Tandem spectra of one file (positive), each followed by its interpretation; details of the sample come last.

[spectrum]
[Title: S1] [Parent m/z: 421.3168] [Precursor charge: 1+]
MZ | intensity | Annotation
57.0702 | 178 | C4H9+
98.9841 | 40 | 
155.0102 | 75 | 
183.0628 | 34 | 
197.0784 | 34 | 
209.1284 | 59 | C11H17N2O2+
247.1301 | 51 | 
275.1753 | 48 | C16H23N2O2+
277.1045 | 67 | 
292.2022 | 43 | C16H26N3O2+
293.1857 | 58 | C16H25N2O3+
302.1860 | 83 | 
376.2589 | 1000 | C21H34N3O3+
421.3172 | 76 | precursor
Assignment: Tentative composition C23H41N4O3+. Estimated probability 0.67. tR 2.8 min.

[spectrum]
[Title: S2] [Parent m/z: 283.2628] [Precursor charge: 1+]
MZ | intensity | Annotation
55.0545 | 597 | C4H7+
57.0701 | 771 | C4H9+
67.0543 | 582 | C5H7+
69.0700 | 820 | C5H9+
71.0855 | 694 | C5H11+
81.0699 | 851 | C6H9+
83.0854 | 517 | C6H11+
93.0699 | 527 | C7H9+
95.0855 | 805 | C7H11+
97.1011 | 408 | C7H13+
121.1011 | 466 | C9H13+
135.1168 | 436 | C10H15+
236.9949 | 1000 | 
247.2419 | 439 | C18H31+
Assignment: C18H35O2+; most likely C18H34O2 as [M+H]+. No structure assigned. Estimated probability 0.78. tR 3.1 min.

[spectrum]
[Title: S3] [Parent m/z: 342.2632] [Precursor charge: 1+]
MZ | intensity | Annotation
55.0182 | 565 | C3H3O+
55.0545 | 461 | C4H7+
57.0702 | 283 | C4H9+
67.0543 | 366 | C5H7+
69.0700 | 309 | C5H9+
81.0698 | 398 | C6H9+
93.0699 | 208 | C7H9+
95.0855 | 272 | C7H11+
97.1012 | 232 | C7H13+
125.0961 | 729 | C8H13O+
151.1116 | 220 | C10H15O+
275.2003 | 350 | C18H27O2+
307.2267 | 282 | C19H31O3+
324.3622 | 1000 | 
Assignment: C19H36NO4+; most likely C19H32O4 as [M+NH4]+. No structure assigned. Estimated probability 0.96. tR 3.1 min.
Structure candidates for C19H32O4 [M+NH4]+, most likely first: methyl 9-oxo-11-(3-pentyloxiran-2-ylidene)undecanoate, CCCCCC1OC1=CCC(=O)CCCCCCCC(=O)OC 6% | other 94%

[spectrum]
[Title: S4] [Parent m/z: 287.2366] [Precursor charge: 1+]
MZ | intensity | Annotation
81.0699 | 96 | C6H9+
91.0542 | 158 | C7H7+
105.0699 | 518 | C8H9+
113.0596 | 627 | 
117.0698 | 144 | C9H9+
119.0855 | 100 | C9H11+
129.0697 | 98 | C10H9+
131.0855 | 253 | C10H11+
133.1011 | 89 | C10H13+
145.1011 | 120 | C11H13+
157.1012 | 120 | C12H13+
171.1167 | 151 | C13H15+
269.2263 | 350 | C20H29+
287.2368 | 1000 | precursor
Assignment: Ion formula C20H31O+; adduct and structure open. Estimated probability 1.00. tR 3.4 min.

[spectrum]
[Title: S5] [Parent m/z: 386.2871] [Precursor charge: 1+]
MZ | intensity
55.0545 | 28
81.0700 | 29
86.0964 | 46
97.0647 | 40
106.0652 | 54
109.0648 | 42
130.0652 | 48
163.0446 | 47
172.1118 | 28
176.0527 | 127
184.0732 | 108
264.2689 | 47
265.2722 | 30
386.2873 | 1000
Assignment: Tentative formulas, best first: C19H41NNaO5+ (86% of fragment height). Fragments with one fitting formula: 172.1118 C12H14N+, 130.0652 C9H8N+, 109.0648 C7H9O+, 106.0652 C7H8N+, 97.0647 C6H9O+, 86.0964 C5H12N+, 81.0700 C6H9+, 55.0545 C4H7+. Commonly read as 130.0652 (indole methylene), though other structures fit. tR 3.8 min.

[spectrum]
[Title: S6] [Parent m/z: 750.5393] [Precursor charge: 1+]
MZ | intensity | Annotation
55.0546 | 230 | C4H7+
67.0543 | 569 | C5H7+
79.0543 | 362 | C6H7+
81.0699 | 466 | C6H9+
86.0964 | 340 | C5H12N+
91.0542 | 561 | C7H7+
93.0699 | 348 | C7H9+
95.0855 | 351 | C7H11+
105.0699 | 288 | C8H9+
124.9998 | 243 | 
184.0733 | 1000 | 
185.0771 | 245 | 
361.2734 | 945 | C23H37O3+
390.2763 | 389 | 
Assignment: Tentative composition C41H78NNaO7P+. Another ion of the same compound would help confirm this. Estimated probability 0.86. tR 3.9 min.

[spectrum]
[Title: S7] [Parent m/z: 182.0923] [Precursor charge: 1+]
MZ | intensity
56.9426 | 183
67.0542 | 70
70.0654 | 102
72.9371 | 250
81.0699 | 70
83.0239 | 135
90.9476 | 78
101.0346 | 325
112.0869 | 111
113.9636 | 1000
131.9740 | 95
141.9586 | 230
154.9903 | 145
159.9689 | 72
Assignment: Fragments with one fitting formula: 112.0869 C5H10N3+, 101.0346 C3H5N2O2+, 83.0239 C3H3N2O+, 81.0699 C6H9+, 70.0654 C4H8N+, 67.0542 C5H7+. tR 4.3 min.

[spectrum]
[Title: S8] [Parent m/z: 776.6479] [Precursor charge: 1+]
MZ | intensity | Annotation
60.0810 | 57 | C3H10N+
71.0729 | 35 | 
86.0963 | 288 | C5H12N+
98.9841 | 34 | 
114.0661 | 105 | 
124.9997 | 199 | C2H6O4P+
184.0732 | 1000 | C5H15NO4P+
Assignment: Likely the lipid PC O-36:0 (C44H90NO7P, [M+H]+). Estimated probability 0.74. tR 4.6 min.

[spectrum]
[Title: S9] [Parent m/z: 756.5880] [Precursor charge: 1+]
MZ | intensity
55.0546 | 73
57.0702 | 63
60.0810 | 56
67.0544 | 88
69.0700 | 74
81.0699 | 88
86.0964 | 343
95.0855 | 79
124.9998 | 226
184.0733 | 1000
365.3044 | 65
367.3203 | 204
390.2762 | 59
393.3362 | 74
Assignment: Fragments with one fitting formula: 95.0855 C7H11+, 86.0964 C5H12N+, 81.0699 C6H9+, 69.0700 C5H9+, 67.0544 C5H7+, 60.0810 C3H10N+, 57.0702 C4H9+, 55.0546 C4H7+. tR 4.9 min.

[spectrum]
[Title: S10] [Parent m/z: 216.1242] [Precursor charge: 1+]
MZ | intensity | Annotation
56.0497 | 76 | C3H6N+
70.0652 | 190 | C4H8N+
93.0446 | 96 | C5H5N2+
97.0759 | 160 | C5H9N2+
107.0602 | 185 | C6H7N2+
109.0761 | 89 | C6H9N2+
122.0711 | 83 | C6H8N3+
134.0715 | 429 | C7H8N3+
148.0866 | 176 | C8H10N3+
175.0980 | 323 | C9H11N4+
176.1059 | 181 | C9H12N4+•
189.1140 | 84 | C10H13N4+
193.0219 | 179 | 
216.1248 | 1000 | precursor
Assignment: Tentative composition C11H14N5+. Estimated probability 0.77. tR 4.9 min.

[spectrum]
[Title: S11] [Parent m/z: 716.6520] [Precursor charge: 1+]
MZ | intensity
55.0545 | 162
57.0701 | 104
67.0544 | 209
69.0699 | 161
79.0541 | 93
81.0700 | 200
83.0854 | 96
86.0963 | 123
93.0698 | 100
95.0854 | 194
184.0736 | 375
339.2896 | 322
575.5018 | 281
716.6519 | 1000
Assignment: Fragments with one fitting formula: 95.0854 C7H11+, 93.0698 C7H9+, 86.0963 C5H12N+, 83.0854 C6H11+, 81.0700 C6H9+, 79.0541 C6H7+, 69.0699 C5H9+, 67.0544 C5H7+, 57.0701 C4H9+, 55.0545 C4H7+. tR 5.3 min.

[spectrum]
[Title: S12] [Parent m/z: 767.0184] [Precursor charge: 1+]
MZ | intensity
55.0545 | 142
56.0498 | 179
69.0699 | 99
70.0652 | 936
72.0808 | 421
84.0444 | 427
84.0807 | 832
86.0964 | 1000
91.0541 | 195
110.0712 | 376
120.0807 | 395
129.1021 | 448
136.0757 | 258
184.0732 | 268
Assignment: Fragments with one fitting formula: 136.0757 C8H10NO+, 129.1021 C6H13N2O+, 120.0807 C8H10N+, 110.0712 C5H8N3+, 91.0541 C7H7+, 86.0964 C5H12N+, 84.0807 C5H10N+, 84.0444 C4H6NO+, 72.0808 C4H10N+, 70.0652 C4H8N+, 69.0699 C5H9+, 56.0498 C3H6N+, 55.0545 C4H7+. Commonly read as 136.0757 (tyrosine immonium), 120.0807 (phenylalanine immonium), 110.0712 (histidine immonium), though other structures fit. tR 5.8 min.

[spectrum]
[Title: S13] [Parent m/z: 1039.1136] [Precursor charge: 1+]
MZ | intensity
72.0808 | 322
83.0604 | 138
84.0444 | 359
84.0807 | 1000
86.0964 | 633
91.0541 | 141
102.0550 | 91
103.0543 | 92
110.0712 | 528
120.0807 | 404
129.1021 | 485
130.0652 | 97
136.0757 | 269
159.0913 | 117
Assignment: Fragments with one fitting formula: 159.0913 C10H11N2+, 136.0757 C8H10NO+, 130.0652 C9H8N+, 129.1021 C6H13N2O+, 120.0807 C8H10N+, 110.0712 C5H8N3+, 103.0543 C8H7+, 102.0550 C4H8NO2+, 91.0541 C7H7+, 86.0964 C5H12N+, 84.0807 C5H10N+, 84.0444 C4H6NO+, 83.0604 C4H7N2+, 72.0808 C4H10N+. Commonly read as 136.0757 (tyrosine immonium), 120.0807 (phenylalanine immonium), 110.0712 (histidine immonium), though other structures fit. tR 5.9 min.

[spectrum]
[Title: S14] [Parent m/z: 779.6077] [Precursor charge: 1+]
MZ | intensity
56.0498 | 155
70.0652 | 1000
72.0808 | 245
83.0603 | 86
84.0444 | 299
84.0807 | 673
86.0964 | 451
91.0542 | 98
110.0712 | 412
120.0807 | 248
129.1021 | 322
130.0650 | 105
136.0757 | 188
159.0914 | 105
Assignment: Fragments with one fitting formula: 159.0914 C10H11N2+, 136.0757 C8H10NO+, 130.0650 C9H8N+, 129.1021 C6H13N2O+, 120.0807 C8H10N+, 110.0712 C5H8N3+, 91.0542 C7H7+, 86.0964 C5H12N+, 84.0807 C5H10N+, 84.0444 C4H6NO+, 83.0603 C4H7N2+, 72.0808 C4H10N+, 70.0652 C4H8N+, 56.0498 C3H6N+. Commonly read as 136.0757 (tyrosine immonium), 120.0807 (phenylalanine immonium), 110.0712 (histidine immonium), though other structures fit. tR 5.9 min.

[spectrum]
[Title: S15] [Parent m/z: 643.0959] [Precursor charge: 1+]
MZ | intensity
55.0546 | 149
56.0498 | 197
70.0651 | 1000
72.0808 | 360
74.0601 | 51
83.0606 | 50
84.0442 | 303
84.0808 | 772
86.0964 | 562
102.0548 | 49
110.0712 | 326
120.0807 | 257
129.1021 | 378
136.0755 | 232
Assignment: Fragments with one fitting formula: 136.0755 C8H10NO+, 129.1021 C6H13N2O+, 120.0807 C8H10N+, 110.0712 C5H8N3+, 86.0964 C5H12N+, 84.0808 C5H10N+, 84.0442 C4H6NO+, 83.0606 C4H7N2+, 74.0601 C3H8NO+, 72.0808 C4H10N+, 70.0651 C4H8N+, 56.0498 C3H6N+, 55.0546 C4H7+. Commonly read as 136.0755 (tyrosine immonium), 120.0807 (phenylalanine immonium), 110.0712 (histidine immonium), though other structures fit. tR 5.9 min.

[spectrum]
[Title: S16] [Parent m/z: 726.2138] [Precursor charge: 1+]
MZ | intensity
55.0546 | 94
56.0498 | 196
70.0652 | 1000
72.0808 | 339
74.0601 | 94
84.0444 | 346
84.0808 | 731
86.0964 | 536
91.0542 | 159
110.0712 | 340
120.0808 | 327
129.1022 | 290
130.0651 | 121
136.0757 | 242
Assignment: Tentative formulas, best first: C34H36N3O15+ (100% of fragment height). Fragments with one fitting formula: 136.0757 C8H10NO+, 130.0651 C9H8N+, 129.1022 C6H13N2O+, 120.0808 C8H10N+, 110.0712 C5H8N3+, 91.0542 C7H7+, 86.0964 C5H12N+, 84.0808 C5H10N+, 84.0444 C4H6NO+, 74.0601 C3H8NO+, 72.0808 C4H10N+, 70.0652 C4H8N+, 56.0498 C3H6N+, 55.0546 C4H7+. Commonly read as 136.0757 (tyrosine immonium), 120.0808 (phenylalanine immonium), 110.0712 (histidine immonium), though other structures fit. tR 5.9 min.

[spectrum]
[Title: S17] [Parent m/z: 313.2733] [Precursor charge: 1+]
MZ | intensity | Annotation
55.0546 | 156 | C4H7+
57.0338 | 151 | C3H5O+
57.0702 | 448 | C4H9+
67.0543 | 170 | C5H7+
69.0701 | 141 | C5H9+
71.0855 | 301 | C5H11+
81.0698 | 208 | C6H9+
84.9596 | 375 | 
95.0855 | 279 | C7H11+
109.1011 | 119 | C8H13+
174.8999 | 143 | 
192.9102 | 132 | 
248.8997 | 225 | 
313.2734 | 1000 | precursor
Assignment: Tentatively the lipid MG 16:0 (C19H38O4, [M+H-H2O]+). Estimated probability 0.55. tR 5.9 min.

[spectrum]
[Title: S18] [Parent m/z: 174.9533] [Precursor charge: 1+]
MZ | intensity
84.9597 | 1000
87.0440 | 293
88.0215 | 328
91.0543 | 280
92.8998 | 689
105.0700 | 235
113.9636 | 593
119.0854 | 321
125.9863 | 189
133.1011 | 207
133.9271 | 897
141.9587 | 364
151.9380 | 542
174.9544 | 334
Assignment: Reads as inorganic or metal-containing ion. Estimated probability 0.80. tR 5.9 min.

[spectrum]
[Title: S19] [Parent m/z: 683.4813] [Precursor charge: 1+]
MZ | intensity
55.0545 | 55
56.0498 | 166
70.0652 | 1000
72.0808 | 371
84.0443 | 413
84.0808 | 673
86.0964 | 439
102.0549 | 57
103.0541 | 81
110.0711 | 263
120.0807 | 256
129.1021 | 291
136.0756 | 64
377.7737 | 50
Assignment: Fragments with one fitting formula: 136.0756 C8H10NO+, 129.1021 C6H13N2O+, 120.0807 C8H10N+, 110.0711 C5H8N3+, 103.0541 C8H7+, 102.0549 C4H8NO2+, 86.0964 C5H12N+, 84.0808 C5H10N+, 84.0443 C4H6NO+, 72.0808 C4H10N+, 70.0652 C4H8N+, 56.0498 C3H6N+, 55.0545 C4H7+. Commonly read as 120.0807 (phenylalanine immonium), 110.0711 (histidine immonium), 86.0964 (leucine or isoleucine immonium), though other structures fit. tR 6.0 min.

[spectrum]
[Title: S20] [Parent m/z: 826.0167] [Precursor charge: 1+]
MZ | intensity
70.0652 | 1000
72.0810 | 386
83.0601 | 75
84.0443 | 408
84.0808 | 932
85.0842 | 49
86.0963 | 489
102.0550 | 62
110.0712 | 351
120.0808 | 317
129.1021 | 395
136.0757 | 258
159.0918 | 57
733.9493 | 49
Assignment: Fragments with one fitting formula: 159.0918 C10H11N2+, 136.0757 C8H10NO+, 129.1021 C6H13N2O+, 120.0808 C8H10N+, 110.0712 C5H8N3+, 102.0550 C4H8NO2+, 86.0963 C5H12N+, 84.0808 C5H10N+, 84.0443 C4H6NO+, 83.0601 C4H7N2+, 72.0810 C4H10N+, 70.0652 C4H8N+. Commonly read as 136.0757 (tyrosine immonium), 120.0808 (phenylalanine immonium), 110.0712 (histidine immonium), though other structures fit. tR 6.1 min.

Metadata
Organism or sample type: Mus musculus
Acquired on: Q Exactive
Preparation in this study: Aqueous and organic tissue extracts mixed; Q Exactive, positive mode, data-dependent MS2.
This injection: material: oesophagus tissue; method: Q Exactive, positive mode, ddMS2; extract: aqueous and organic extracts mixed
Study: Mice GIMap Oesophagus Positive
Accession: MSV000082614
